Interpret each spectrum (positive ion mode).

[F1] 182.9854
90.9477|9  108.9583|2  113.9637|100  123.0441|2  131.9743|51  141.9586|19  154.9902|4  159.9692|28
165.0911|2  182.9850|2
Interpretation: Likely inorganic or metal-containing ion. Observed at 32 s.

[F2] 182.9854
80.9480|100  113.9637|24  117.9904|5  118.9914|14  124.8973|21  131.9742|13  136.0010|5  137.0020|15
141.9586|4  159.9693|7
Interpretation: Likely inorganic or metal-containing ion. Observed at 37 s.

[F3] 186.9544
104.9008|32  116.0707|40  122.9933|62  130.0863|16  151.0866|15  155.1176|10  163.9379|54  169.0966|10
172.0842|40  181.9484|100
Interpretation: Likely inorganic or metal-containing ion. A better scan would help confirm this. Observed at 39 s.

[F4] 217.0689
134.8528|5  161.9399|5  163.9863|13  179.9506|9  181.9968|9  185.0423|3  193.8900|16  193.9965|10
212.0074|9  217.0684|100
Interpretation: Likely inorganic or metal-containing ion. A better scan would help confirm this. Observed at 41 s.

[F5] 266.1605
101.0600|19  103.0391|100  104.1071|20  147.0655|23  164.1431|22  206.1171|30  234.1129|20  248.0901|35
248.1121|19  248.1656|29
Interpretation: Ion formula probably C11H24NO6+. The call may need more than this one scan. Observed at 42 s.

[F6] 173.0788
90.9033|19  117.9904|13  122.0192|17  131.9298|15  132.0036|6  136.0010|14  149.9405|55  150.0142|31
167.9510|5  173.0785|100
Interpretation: Ion formula probably C6H14NaO4+. The call may need more than this one scan. Much of the strong signal is not assigned to this ion. Observed at 42 s.

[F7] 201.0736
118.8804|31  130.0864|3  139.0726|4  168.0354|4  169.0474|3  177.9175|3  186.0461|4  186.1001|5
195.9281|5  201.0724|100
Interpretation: Ion formula probably C7H14NaO5+. The call may need more than this one scan. Observed at 43 s.

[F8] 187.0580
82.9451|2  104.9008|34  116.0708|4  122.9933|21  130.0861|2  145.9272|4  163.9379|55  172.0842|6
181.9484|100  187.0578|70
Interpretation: Ion formula probably C6H12NaO5+. Much of the strong signal is not assigned to this ion. Observed at 43 s.

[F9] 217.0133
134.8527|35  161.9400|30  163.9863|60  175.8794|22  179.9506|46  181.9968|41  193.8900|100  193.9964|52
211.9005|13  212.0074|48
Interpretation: Likely inorganic or metal-containing ion. Observed at 44 s.

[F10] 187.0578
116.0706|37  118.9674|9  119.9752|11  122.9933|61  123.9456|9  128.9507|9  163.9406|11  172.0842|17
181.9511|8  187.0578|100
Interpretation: Ion formula probably C6H12NaO5+. A better scan would help confirm this. Observed at 52 s.

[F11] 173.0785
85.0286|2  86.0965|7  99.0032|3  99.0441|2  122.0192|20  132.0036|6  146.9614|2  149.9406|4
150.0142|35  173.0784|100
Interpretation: Small ions: 99.0441 C5H7O2+. Observed at 61 s.

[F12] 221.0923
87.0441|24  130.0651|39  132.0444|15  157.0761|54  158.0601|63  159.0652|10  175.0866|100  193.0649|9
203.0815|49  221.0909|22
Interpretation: Tentatively Oxindolylalanine, NC(CC1C(=O)Nc2ccccc21)C(=O)O (C11H12N2O3, [M+H]+). Observed at 63 s.
Peak assignments: 221.0909: C11H13N2O3+ precursor | 203.0815: C11H11N2O2+ loss of H2O | 175.0866: C10H11N2O+ loss of CH2O2 | 158.0601: C10H8NO+ loss of CH5NO2 | 157.0761: C10H9N2+ loss of CH2O2 + H2O | 132.0444: C8H6NO+ loss of C3H7NO2 | 130.0651: C9H8N+ loss of C2H5NO3 | 87.0441: C4H7O2+ loss of C7H6N2O
Chance of each structure for C11H12N2O3 [M+H]+: Oxindolylalanine, NC(CC1C(=O)Nc2ccccc21)C(=O)O 61% | O=C(O)C1CC2c3ccccc3NOC2N1 4% | 2-(3-amino-2-oxo-3,4-dihydro-1H-quinolin-4-yl)acetic acid, NC1C(=O)Nc2ccccc2C1CC(=O)O 4% | O=C(O)C1CC2(O)c3ccccc3NC2N1 3% | something else 28%

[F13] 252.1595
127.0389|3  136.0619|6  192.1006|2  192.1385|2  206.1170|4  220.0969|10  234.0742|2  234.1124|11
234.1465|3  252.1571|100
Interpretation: Mass differences fit C2H6O to 206.1170, C2H4O2 to 192.1385. Small ions: 127.0389 C6H7O3+. Observed at 70 s.

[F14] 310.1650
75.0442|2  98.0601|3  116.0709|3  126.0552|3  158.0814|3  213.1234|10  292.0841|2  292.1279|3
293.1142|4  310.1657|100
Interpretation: Ion formula probably C16H24NO5+. Another ion of the same compound would help confirm this. Observed at 71 s.
Peak assignments: 310.1657: C16H24NO5+ precursor | 158.0814: C7H12NO3+ loss of C9H12O2 | 126.0552: C6H8NO2+ loss of C10H16O3 | 116.0709: C5H10NO2+ loss of C11H14O3 | 98.0601: C5H8NO+ | 75.0442: C3H7O2+

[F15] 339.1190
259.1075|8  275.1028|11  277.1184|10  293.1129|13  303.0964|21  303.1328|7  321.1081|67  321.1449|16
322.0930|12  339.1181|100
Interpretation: C15H19N2O7+; most likely C15H18N2O7 as [M+H]+. No structure assigned. Observed at 72 s.
Peak assignments: 339.1181: C15H19N2O7+ precursor | 322.0930: C15H16NO7+ loss of NH3 | 321.1081: C15H17N2O6+ loss of H2O | 293.1129: C14H17N2O5+ loss of CH2O2 | 277.1184: C14H17N2O4+ loss of CH2O3 | 275.1028: C14H15N2O4+ loss of CH2O2 + H2O | 259.1075: C14H15N2O3+ loss of CH4O4

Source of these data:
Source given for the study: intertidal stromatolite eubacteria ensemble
Mass spectrometer: Q Exactive
Study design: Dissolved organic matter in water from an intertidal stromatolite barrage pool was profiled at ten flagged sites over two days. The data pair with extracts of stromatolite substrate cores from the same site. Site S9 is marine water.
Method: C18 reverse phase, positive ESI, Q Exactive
Site: S9
Setting: marine water
Material: pool water (dissolved organic matter)
Project: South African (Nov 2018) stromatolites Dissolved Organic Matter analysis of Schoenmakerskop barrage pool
